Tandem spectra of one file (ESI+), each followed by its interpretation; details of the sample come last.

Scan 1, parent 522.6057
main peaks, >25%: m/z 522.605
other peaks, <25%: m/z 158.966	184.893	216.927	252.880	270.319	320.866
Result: Likely inorganic or metal-containing ion. This scan alone may not settle the call. Elutes at 601 s.

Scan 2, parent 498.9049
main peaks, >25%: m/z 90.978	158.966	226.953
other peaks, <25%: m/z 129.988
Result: Probably not a sample metabolite as such: salt cluster ion, C7H3O10F6Na6+. Elutes at 656 s.

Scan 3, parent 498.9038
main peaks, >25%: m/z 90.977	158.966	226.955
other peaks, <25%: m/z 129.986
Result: Probably not a sample metabolite as such: salt cluster ion, C7H3O10F6Na6+. Elutes at 688 s.

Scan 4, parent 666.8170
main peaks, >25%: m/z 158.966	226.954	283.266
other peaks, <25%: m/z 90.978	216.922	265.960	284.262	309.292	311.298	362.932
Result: Likely inorganic or metal-containing ion. Elutes at 676 s.

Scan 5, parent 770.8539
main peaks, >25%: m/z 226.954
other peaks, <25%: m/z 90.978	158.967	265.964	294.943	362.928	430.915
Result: Probably not a sample metabolite as such: salt cluster ion, C11H7O18F6Na10+. This scan alone may not settle the call. Elutes at 695 s.

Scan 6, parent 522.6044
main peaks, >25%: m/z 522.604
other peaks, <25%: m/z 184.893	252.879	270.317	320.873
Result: Likely inorganic or metal-containing ion. Elutes at 582 s.

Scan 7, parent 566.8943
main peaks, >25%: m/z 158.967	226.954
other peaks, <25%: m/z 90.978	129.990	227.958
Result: Likely inorganic or metal-containing ion. Elutes at 636 s.

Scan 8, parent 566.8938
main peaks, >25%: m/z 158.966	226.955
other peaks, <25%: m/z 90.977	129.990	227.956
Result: Likely inorganic or metal-containing ion. Elutes at 630 s.

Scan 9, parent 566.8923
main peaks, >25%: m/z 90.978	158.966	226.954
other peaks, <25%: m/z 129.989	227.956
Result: Likely inorganic or metal-containing ion. Elutes at 667 s.

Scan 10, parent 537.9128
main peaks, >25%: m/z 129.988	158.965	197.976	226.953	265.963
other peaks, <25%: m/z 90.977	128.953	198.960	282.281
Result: Likely inorganic or metal-containing ion. Elutes at 708 s.

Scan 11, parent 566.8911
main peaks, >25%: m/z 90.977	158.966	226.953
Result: Likely inorganic or metal-containing ion. Elutes at 698 s.

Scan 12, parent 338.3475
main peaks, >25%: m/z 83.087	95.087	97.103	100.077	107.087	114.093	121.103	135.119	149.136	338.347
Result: By mass alone: 121.103 C9H13+, 114.093 C6H12NO+, 100.077 C5H10NO+. Formula: undetermined. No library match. Elutes at 549 s.

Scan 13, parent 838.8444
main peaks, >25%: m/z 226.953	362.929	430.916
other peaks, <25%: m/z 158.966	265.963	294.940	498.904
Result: Probably not a sample metabolite as such: salt cluster ion, C12H8O20F6Na11+. Elutes at 713 s.

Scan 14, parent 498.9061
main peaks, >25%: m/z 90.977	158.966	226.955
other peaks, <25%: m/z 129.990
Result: Probably not a sample metabolite as such: salt cluster ion, C7H3O10F6Na6+. Elutes at 627 s.

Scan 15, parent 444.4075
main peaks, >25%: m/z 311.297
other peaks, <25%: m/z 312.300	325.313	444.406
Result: Best ion formula, uncertain: C26H54NO4+. Elutes at 471 s.
Candidates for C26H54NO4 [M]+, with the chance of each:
  0.11 CCCCCCCCCCCCCCCCCC(=O)OCC[N+](C)(C)CCOCCO (in silico)
  0.89 none of these
Peak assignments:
  444.406 = precursor
  325.313 = C21H41O2+
  311.297 = C20H39O2+

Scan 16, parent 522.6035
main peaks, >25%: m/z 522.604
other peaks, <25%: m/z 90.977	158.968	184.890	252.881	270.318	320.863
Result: Likely inorganic or metal-containing ion. Elutes at 610 s.

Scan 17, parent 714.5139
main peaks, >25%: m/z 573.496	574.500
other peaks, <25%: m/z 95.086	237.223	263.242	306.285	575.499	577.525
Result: The ion is C39H73NO8P+. Elutes at 592 s.

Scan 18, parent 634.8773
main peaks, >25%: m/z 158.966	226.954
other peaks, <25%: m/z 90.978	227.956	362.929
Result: Likely inorganic or metal-containing ion. Elutes at 702 s.

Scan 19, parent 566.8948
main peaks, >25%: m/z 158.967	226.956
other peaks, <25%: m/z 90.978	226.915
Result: Likely inorganic or metal-containing ion. Elutes at 597 s.

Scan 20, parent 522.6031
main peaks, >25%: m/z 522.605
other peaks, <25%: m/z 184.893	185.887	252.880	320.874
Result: Best ion formula, uncertain: C36H76N+. This scan alone may not settle the call. Elutes at 577 s.

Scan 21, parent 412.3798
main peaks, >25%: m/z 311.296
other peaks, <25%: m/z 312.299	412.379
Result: Best ion formula, uncertain: C25H50NO3+. Elutes at 468 s.
Candidates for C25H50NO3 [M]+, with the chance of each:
  0.24 2-(4-methylmorpholin-4-ium-4-yl)ethyl octadecanoate, CCCCCCCCCCCCCCCCCC(=O)OCC[N+]1(C)CCOCC1
  0.76 none of these
Peak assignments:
  412.379 = precursor
  311.296 = C20H39O2+

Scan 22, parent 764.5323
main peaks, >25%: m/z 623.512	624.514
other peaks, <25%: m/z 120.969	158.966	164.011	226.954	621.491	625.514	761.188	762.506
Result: Precursor loses C2H8NO4P to 623.512. Formula: undetermined. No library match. Elutes at 615 s.

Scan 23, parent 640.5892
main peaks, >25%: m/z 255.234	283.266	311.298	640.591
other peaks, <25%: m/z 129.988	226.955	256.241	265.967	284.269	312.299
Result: Best ion formula, uncertain: C39H78NO5+. Elutes at 675 s.
Peak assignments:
  640.591 = precursor
  311.298 = C20H39O2+
  283.266 = C18H35O2+
  255.234 = C16H31O2+

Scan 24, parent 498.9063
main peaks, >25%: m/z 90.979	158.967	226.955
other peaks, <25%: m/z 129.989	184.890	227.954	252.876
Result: Probably not a sample metabolite as such: salt cluster ion, C7H3O10F6Na6+. Elutes at 625 s.

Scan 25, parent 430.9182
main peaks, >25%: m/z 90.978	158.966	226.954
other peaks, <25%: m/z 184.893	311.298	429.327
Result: Probably not a sample metabolite as such: salt cluster ion, C6H6O12Na7+. Elutes at 654 s.

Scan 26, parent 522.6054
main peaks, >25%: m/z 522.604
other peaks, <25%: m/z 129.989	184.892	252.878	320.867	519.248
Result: Likely inorganic or metal-containing ion. Elutes at 603 s.

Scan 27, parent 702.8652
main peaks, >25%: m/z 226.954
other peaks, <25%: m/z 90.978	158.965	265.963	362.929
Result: Probably not a sample metabolite as such: salt cluster ion, C7H14O21P2Na9+. This scan alone may not settle the call. Elutes at 692 s.

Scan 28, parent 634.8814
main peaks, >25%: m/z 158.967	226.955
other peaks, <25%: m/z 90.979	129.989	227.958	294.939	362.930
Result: Likely inorganic or metal-containing ion. Elutes at 608 s.

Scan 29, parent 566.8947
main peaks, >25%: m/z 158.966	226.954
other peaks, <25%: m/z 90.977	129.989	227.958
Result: Likely inorganic or metal-containing ion. Elutes at 629 s.

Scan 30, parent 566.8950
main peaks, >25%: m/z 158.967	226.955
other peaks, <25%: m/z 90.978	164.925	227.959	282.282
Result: Likely inorganic or metal-containing ion. Elutes at 596 s.

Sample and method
Organism or sample type: Mus musculus
Mass spectrometer: impact
Preparation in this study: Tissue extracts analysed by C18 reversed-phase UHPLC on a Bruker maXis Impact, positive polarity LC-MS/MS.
Method: C18 RP-UHPLC positive maXis Impact
Treatment: Trichomonas colonization
Material: cervix
